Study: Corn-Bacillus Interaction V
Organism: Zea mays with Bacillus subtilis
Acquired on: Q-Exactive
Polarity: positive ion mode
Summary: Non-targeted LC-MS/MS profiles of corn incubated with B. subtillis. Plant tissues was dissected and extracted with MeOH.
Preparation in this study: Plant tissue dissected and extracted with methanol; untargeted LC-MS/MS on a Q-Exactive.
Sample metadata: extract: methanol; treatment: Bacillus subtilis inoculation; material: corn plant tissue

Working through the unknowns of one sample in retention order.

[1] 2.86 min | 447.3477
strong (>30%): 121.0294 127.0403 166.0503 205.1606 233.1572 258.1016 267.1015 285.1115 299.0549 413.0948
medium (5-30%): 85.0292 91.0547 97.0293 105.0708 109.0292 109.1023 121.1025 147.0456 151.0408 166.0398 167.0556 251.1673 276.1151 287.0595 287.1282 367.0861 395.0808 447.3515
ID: Tentative composition C28H47O4+. Much of the strong signal is not assigned to this ion.

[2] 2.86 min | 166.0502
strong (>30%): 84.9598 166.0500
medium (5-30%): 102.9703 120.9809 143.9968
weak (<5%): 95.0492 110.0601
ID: Likely calcium adduct ion: CaC2H12N3O3+.

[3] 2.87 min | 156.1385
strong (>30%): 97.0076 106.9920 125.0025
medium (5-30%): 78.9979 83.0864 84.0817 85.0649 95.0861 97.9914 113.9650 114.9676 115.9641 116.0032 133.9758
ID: Ion formula C9H18NO+; adduct and structure open. May be an in-source fragment. Much of the strong signal is not assigned to this ion.

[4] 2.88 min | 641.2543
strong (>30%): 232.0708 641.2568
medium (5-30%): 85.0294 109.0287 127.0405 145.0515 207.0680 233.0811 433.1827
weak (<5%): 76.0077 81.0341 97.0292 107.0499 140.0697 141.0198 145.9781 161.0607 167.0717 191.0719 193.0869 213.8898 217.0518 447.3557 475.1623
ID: Tentative composition C29H41N2O14+. Another ion of the same compound would help confirm this.
Peak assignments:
81.0341 C5H5O+
85.0294 C4H5O2+
97.0292 C5H5O2+
107.0499 C7H7O+
109.0287 C6H5O2+
140.0697 C7H10NO2+
145.0515 C9H7NO+•
161.0607 C10H9O2+
193.0869 C11H13O3+
207.0680 C14H9NO+•
233.0811 C13H13O4+
433.1827 C18H29N2O10+
641.2568 C29H41N2O14+ precursor

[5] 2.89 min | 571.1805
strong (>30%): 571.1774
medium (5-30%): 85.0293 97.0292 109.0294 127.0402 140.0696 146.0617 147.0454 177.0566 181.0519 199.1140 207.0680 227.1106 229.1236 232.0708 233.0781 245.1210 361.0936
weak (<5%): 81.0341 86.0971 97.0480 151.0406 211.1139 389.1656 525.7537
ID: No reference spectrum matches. Formula: undetermined. Fragments with one fitting formula: 97.0292 C5H5O2+, 86.0971 C5H12N+, 81.0341 C5H5O+.

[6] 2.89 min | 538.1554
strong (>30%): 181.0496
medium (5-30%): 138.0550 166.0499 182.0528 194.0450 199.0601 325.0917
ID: Ion C24H28NO13+, likely [M+H]+ of C24H27NO13; structure open.
Peak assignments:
138.0550 C7H8NO2+
166.0499 C8H8NO3+
181.0496 C9H9O4+
194.0450 C9H8NO4+
199.0601 C9H11O5+
325.0917 C15H17O8+

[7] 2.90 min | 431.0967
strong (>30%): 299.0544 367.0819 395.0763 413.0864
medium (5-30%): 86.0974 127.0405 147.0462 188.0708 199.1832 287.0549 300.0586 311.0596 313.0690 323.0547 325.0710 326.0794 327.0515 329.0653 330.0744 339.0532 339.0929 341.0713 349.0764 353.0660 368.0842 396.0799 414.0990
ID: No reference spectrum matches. Ranked ion formulas (unconfirmed): C16H20ClN4O8+ 0.08. Neutral losses: H2O to 413.0864, 2 H2O to 395.0763, CH2O2 + H2O to 367.0819, C5H8O4 to 299.0544.

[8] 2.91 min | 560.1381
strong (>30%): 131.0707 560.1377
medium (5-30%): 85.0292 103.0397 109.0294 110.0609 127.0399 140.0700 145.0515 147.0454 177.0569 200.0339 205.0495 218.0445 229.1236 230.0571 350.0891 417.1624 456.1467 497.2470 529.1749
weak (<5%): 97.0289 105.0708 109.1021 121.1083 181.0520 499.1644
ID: Ion C24H27NNaO13+, likely [M+Na]+ of C24H27NO13; structure open. Another ion of the same compound would help confirm this.
Peak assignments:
85.0292 C4H5O2+
97.0289 C5H5O2+
103.0397 C4H7O3+
105.0708 C8H9+
109.0294 C6H5O2+
109.1021 C8H13+
110.0609 C6H8NO+
127.0399 C6H7O3+
131.0707 C6H11O3+
140.0700 C7H10NO2+
145.0515 C9H7NO+•
177.0569 C13H7N+•
181.0520 C12H7NO+•
200.0339 C11H6NO3+
205.0495 C11H9O4+
218.0445 C11H8NO4+
230.0571 C14H9NNaO+
560.1377 C24H27NNaO13+ precursor

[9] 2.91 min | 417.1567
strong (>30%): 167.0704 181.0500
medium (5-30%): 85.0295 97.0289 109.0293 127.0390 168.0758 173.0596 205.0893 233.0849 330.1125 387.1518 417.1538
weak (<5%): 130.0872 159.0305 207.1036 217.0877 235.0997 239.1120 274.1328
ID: Tentative composition C22H25O8+. This scan alone may not settle the call.
Candidates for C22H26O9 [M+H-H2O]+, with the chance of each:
18% Ciwujiatone, COc1cc(C(=O)C2COC(c3cc(OC)c(O)c(OC)c3)C2CO)cc(OC)c1O
82% none of these
Peak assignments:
97.0289 C5H5O2+
109.0293 C6H5O2+
127.0390 C6H7O3+
167.0704 C9H11O3+
173.0596 C11H9O2+
181.0500 C9H9O4+
417.1538 C22H25O8+ precursor

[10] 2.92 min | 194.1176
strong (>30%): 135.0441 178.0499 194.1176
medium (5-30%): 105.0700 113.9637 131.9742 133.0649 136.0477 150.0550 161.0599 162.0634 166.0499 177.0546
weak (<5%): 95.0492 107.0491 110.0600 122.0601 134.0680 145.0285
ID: Ion C11H16NO2+, likely [M+H]+ of C11H15NO2; structure open.
Peak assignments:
95.0492 C6H7O+ (loss of C5H9NO)
105.0700 C8H9+ (loss of C3H7NO2)
107.0491 C7H7O+ (loss of C4H9NO)
110.0600 C6H8NO+ (loss of C5H8O)
122.0601 C7H8NO+ (loss of C4H8O)
133.0649 C9H9O+ (loss of C2H7NO)
135.0441 C8H7O2+ (loss of C3H9N)
150.0550 C8H8NO2+ (loss of C3H8)
194.1176 C11H16NO2+ precursor

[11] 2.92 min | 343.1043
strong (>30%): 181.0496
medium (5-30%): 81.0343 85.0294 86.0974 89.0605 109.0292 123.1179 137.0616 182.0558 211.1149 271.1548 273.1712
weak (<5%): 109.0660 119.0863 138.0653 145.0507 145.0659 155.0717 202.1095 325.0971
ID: Tentative composition C15H19O9+. This scan alone may not settle the call.
Candidates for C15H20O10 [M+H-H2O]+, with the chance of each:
31% COc1cc(C(=O)OCC2OC(O)C(O)C(O)C2O)cc(OC)c1O
3% Benzoic acid + 1O, 2MeO, O-Hex, COc1cc(C(=O)OC2OC(CO)C(O)C(O)C2O)cc(OC)c1O
66% none of these
Peak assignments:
81.0343 C5H5O+
85.0294 C4H5O2+
89.0605 C4H9O2+
109.0292 C6H5O2+
119.0863 C9H11+
181.0496 C9H9O4+

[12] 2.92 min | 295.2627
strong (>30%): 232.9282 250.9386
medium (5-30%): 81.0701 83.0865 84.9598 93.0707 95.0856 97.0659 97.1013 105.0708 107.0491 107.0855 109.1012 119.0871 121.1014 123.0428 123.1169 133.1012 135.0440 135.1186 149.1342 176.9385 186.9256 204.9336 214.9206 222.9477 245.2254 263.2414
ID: Tentative composition C19H35O2+. Much of the strong signal is not assigned to this ion.

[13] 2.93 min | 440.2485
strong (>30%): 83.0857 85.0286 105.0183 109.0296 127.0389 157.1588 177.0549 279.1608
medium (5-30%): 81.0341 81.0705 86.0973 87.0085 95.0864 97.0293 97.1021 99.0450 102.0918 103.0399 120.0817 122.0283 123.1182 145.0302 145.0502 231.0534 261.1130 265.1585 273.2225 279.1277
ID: Ion C19H38NO10+, likely [M+NH4]+ of C19H34O10; structure open.
Peak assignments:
81.0341 C5H5O+
81.0705 C6H9+
83.0857 C6H11+
85.0286 C4H5O2+
87.0085 C3H3O3+
95.0864 C7H11+
97.0293 C5H5O2+
97.1021 C7H13+
99.0450 C5H7O2+
103.0399 C4H7O3+
105.0183 C3H5O4+
127.0389 C6H7O3+
145.0502 C6H9O4+
157.1588 C10H21O+
177.0549 C10H9O3+

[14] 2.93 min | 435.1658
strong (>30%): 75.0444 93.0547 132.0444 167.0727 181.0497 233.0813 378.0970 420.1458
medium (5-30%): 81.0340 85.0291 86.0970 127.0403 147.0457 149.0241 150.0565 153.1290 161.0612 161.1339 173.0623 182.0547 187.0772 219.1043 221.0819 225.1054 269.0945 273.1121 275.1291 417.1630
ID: Ion C22H27O9+, likely [M+H]+ of C22H26O9; structure open.
Candidates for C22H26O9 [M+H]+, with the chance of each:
50% Ciwujiatone, COc1cc(C(=O)C2COC(c3cc(OC)c(O)c(OC)c3)C2CO)cc(OC)c1O
50% none of these
Peak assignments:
75.0444 C3H7O2+
81.0340 C5H5O+
85.0291 C4H5O2+
93.0547 C3H9O3+
149.0241 C8H5O3+
181.0497 C9H9O4+
221.0819 C12H13O4+
233.0813 C13H13O4+
273.1121 C16H17O4+
275.1291 C16H19O4+

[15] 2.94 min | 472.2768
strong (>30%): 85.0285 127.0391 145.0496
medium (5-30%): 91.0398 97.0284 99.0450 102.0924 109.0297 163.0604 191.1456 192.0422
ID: Tentative composition C20H42NO11+.
Peak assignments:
85.0285 C4H5O2+
91.0398 C3H7O3+
97.0284 C5H5O2+
99.0450 C5H7O2+
127.0391 C6H7O3+
145.0496 C6H9O4+
163.0604 C6H11O5+
192.0422 C10H8O4+•

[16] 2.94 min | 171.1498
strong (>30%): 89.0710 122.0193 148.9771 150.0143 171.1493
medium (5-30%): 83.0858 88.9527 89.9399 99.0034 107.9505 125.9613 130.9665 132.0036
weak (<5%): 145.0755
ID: Tentative composition C9H19N2O+. The call may need more than this one scan. Much of the strong signal is not assigned to this ion.

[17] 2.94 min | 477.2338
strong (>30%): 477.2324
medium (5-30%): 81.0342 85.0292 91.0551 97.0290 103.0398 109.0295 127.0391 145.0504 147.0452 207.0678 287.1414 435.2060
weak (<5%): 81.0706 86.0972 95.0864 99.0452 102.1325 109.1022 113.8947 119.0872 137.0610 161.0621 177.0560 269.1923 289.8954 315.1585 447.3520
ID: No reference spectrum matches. Formula: undetermined. Fragments with one fitting formula: 127.0391 C6H7O3+, 97.0290 C5H5O2+, 86.0972 C5H12N+, 85.0292 C4H5O2+, 81.0706 C6H9+, 81.0342 C5H5O+.

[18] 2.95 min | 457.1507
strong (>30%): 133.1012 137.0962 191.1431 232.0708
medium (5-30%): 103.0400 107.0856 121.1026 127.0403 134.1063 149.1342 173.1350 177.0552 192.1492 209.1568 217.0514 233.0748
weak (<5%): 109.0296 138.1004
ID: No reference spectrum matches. Formula: undetermined. Fragments with one fitting formula: 137.0962 C9H13O+, 133.1012 C10H13+, 107.0856 C8H11+.

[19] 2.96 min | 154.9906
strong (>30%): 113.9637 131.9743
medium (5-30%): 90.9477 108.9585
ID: Reads as inorganic or metal-containing ion.
